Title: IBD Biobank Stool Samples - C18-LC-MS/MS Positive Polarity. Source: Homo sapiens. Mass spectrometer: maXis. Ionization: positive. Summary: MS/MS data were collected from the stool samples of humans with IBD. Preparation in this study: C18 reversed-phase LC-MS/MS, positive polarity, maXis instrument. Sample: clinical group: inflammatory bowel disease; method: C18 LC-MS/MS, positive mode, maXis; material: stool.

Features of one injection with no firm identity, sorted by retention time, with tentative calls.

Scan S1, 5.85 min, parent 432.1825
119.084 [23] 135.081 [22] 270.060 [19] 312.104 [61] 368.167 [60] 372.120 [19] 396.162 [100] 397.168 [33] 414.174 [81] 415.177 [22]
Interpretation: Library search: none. Ranked ion formulas (unconfirmed): C22H28FN3O3P+ 0.11. Mass differences fit 2 H2O to 396.162, CH2O2 + H2O to 368.167.

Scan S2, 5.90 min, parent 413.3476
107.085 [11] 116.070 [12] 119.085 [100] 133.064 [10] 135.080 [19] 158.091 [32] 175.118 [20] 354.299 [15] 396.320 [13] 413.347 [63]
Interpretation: [M+H]+ of C22H44N4O3; probably C16:0 N-Acyl Arginine, CCCCCCCCCCCCCCCC(=O)NC(CCCN=C(N)N)C(=O)O or a near isomer. Likely class: Carboxylic acids and derivatives. Estimated probability 0.74.
Ranked candidates for C22H44N4O3 [M+H]+: C16:0 N-Acyl Arginine, CCCCCCCCCCCCCCCC(=O)NC(CCCN=C(N)N)C(=O)O (0.17); something else (0.83)
Peak formulas, by exact mass: 413.347: C22H45N4O3+ precursor; 396.320: C22H42N3O3+ (NH3 lost); 354.299: C21H40NO3+ (CH5N3 lost); 175.118: C6H15N4O2+; 158.091: C6H12N3O2+; 135.080: C9H11O+; 133.064: C9H9O+; 119.085: C9H11+; 116.070: C5H10NO2+; 107.085: C8H11+

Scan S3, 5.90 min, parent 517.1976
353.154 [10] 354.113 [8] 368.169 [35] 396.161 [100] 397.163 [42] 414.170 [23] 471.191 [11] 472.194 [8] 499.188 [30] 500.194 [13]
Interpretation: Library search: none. No confident formula. Mass differences fit CH2O2 to 471.191.

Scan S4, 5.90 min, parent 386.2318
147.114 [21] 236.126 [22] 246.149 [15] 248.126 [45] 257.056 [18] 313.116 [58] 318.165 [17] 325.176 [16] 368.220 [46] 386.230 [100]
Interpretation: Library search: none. No confident formula. Mass differences fit H2O to 368.220.

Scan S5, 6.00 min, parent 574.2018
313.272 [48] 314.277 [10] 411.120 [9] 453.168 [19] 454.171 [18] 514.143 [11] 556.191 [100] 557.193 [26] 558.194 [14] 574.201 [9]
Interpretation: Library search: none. No confident formula. Mass differences fit H2O to 556.191.

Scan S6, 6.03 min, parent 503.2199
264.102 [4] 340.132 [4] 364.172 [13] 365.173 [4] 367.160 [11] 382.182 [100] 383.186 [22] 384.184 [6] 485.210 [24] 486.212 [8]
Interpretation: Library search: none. Ranked ion formulas (unconfirmed): C26H35N2O6S+ 0.30. Mass differences fit H2O to 485.210.

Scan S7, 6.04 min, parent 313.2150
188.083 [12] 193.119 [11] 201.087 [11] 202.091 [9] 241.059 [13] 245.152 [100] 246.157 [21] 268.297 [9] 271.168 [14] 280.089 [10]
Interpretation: Ion formula probably C21H29O2+. Estimated probability 0.80.
Peak formulas, by exact mass: 271.168: C18H23O2+ (C3H6 lost); 245.152: C16H21O2+ (C5H8 lost); 188.083: C12H12O2+•

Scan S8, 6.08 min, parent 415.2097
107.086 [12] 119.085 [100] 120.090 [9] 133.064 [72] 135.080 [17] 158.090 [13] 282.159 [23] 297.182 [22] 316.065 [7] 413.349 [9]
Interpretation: Likely formula C24H30O6 ([M+H]+, ion C24H31O6+). Estimated probability 0.75.
Peak formulas, by exact mass: 297.182: C20H25O2+; 282.159: C19H22O2+•; 135.080: C9H11O+; 133.064: C9H9O+; 119.085: C9H11+; 107.086: C8H11+

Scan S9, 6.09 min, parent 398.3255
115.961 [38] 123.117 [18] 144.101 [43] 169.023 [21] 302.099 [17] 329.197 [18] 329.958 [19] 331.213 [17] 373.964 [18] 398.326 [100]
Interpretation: Ion formula probably C23H44NO4+. Some main peaks are unassigned, so the spectrum may be mixed.

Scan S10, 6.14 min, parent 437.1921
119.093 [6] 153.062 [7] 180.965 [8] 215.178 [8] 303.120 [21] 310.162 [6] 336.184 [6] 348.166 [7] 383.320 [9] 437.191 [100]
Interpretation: The ion is C24H30NaO6+. Another ion of the same compound would help confirm this.

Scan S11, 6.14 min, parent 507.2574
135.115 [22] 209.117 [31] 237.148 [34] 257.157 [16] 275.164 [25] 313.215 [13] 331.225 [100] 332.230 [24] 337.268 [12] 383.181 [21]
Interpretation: Ion formula probably C27H39O9+. Estimated probability 0.80.
Peak formulas, by exact mass: 331.225: C21H31O3+; 313.215: C21H29O2+; 275.164: C17H23O3+; 237.148: C14H21O3+; 209.117: C12H17O3+; 135.115: C10H15+

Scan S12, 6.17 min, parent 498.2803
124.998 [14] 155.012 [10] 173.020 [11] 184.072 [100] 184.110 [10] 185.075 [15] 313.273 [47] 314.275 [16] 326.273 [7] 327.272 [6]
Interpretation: A weak lead: LPS 16:0, C22H44NO9P, [M+H]+. Estimated probability 0.65.
Peak formulas, by exact mass: 313.273: C19H37O3+; 184.110: C6H19NO3P+; 184.072: C5H15NO4P+; 173.020: C3H10O6P+; 124.998: C2H6O4P+

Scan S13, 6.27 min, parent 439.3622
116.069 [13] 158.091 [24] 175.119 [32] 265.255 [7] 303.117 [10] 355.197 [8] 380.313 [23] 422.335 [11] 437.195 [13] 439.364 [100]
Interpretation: Likely the lipid FA 18:1 amide of arginine (C24H46N4O3, [M+H]+).

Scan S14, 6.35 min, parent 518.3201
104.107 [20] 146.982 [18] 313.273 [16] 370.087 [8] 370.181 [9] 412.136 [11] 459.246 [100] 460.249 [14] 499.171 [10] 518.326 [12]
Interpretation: Likely the lipid LPC 16:0 (C24H50NO7P, [M+Na]+). Estimated probability 0.74.
Peak formulas, by exact mass: 459.246: C21H41NaO7P+ (C3H9N lost); 313.273: C19H37O3+; 146.982: C4H4O4P+; 104.107: C5H14NO+

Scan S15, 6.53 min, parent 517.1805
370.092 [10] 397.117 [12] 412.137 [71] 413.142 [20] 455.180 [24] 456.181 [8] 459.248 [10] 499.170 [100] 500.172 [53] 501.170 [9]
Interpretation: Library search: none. Ranked ion formulas (unconfirmed): C26H28ClF2N4O3+ 0.14. Mass differences fit H2O to 499.170.

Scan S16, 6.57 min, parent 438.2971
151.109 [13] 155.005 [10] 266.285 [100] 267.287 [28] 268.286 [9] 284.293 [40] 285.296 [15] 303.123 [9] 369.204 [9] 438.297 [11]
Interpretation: A weak lead: LPE O-16:1, C21H44NO6P, [M+H]+. Estimated probability 0.58.
Peak formulas, by exact mass: 438.297: C21H45NO6P+ precursor; 284.293: C18H38NO+; 266.285: C18H36N+

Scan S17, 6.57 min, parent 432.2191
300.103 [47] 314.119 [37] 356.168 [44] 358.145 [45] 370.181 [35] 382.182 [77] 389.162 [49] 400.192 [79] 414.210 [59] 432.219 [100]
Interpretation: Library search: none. No confident formula. Mass differences fit CH4O to 400.192.

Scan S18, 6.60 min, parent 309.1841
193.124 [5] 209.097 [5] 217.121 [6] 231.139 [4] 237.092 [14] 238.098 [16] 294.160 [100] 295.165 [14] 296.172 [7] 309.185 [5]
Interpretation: Ion formula probably C21H25O2+. Another ion of the same compound would help confirm this. Estimated probability 0.89.
Peak formulas, by exact mass: 309.185: C21H25O2+ precursor; 294.160: C20H22O2+•; 238.098: C16H14O2+•; 217.121: C14H17O2+ (C7H8 lost)

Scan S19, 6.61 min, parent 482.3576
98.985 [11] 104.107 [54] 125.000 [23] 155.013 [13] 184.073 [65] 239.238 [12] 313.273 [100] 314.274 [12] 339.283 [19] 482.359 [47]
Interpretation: Ion formula probably C24H53NO6P+. A better scan would help confirm this. Estimated probability 0.72.
Peak formulas, by exact mass: 482.359: C24H53NO6P+ precursor; 313.273: C19H37O3+; 184.073: C5H15NO4P+; 125.000: C2H6O4P+; 104.107: C5H14NO+

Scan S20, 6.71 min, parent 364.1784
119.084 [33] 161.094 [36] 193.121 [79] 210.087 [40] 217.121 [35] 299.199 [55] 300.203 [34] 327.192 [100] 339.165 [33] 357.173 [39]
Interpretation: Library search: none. Ranked ion formulas (unconfirmed): C19H27ClN3O2+ 0.15. Low-mass fragments fit 119.084 C9H11+.

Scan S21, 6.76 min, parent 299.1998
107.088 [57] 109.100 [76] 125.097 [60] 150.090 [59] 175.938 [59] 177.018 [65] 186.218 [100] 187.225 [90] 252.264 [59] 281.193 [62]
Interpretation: Ion formula probably C20H27O2+. Some main peaks are unassigned, so the spectrum may be mixed.

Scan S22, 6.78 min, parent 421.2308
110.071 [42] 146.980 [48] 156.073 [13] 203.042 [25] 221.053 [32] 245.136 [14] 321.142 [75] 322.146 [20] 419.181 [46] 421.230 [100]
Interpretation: [M+Na]+ of C18H39O7P; best candidate, uncertain: Tri(butoxyethyl)phosphate, CCCCOCCOP(=O)(OCCOCCCC)OCCOCCCC.

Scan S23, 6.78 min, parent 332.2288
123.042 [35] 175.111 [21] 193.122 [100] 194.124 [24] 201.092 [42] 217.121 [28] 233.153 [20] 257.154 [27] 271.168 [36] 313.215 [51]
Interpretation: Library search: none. No confident formula.

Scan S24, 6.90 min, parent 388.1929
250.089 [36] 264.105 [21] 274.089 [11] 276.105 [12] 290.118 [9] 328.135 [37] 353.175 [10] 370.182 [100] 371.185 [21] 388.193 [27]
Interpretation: Ion formula probably C22H30NO3S+. Estimated probability 0.64.
Peak formulas, by exact mass: 388.193: C22H30NO3S+ precursor; 370.182: C22H28NO2S+ (H2O lost); 328.135: C19H22NO2S+ (C3H8O lost); 290.118: C16H20NO2S+ (C6H10O lost); 276.105: C15H18NO2S+; 274.089: C15H16NO2S+; 264.105: C14H18NO2S+; 250.089: C13H16NO2S+

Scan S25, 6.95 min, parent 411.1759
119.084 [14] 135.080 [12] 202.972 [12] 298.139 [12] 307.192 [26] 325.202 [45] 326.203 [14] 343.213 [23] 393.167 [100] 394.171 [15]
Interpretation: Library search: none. No confident formula.

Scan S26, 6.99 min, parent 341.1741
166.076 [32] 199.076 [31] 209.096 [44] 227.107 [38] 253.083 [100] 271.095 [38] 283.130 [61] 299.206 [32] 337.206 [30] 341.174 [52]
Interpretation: Likely formula C21H24O4 ([M+H]+, ion C21H25O4+). Estimated probability 0.72.
Peak formulas, by exact mass: 341.174: C21H25O4+ precursor; 283.130: C18H19O3+ (C3H6O lost); 271.095: C16H15O4+ (C5H10 lost); 253.083: C16H13O3+ (C5H12O lost); 227.107: C15H15O2+; 209.096: C15H13O+; 166.076: C13H10+•

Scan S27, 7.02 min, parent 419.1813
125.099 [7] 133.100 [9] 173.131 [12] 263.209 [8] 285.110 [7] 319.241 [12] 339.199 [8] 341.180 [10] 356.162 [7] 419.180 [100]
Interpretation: Ion formula probably C24H28NaO5+. Another ion of the same compound would help confirm this.

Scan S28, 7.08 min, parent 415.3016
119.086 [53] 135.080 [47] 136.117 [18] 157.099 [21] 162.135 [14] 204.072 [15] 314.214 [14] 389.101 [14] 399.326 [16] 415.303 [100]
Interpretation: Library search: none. No confident formula. Low-mass fragments fit 119.086 C9H11+.

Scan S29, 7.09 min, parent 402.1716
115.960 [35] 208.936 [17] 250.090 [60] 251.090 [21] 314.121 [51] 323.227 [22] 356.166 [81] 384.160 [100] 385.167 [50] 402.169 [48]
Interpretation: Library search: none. No confident formula. Mass differences fit H2O to 384.160, CH2O2 to 356.166.

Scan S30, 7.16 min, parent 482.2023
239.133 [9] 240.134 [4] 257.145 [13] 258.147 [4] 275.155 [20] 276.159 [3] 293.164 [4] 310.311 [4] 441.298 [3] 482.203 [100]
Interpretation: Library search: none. No confident formula.
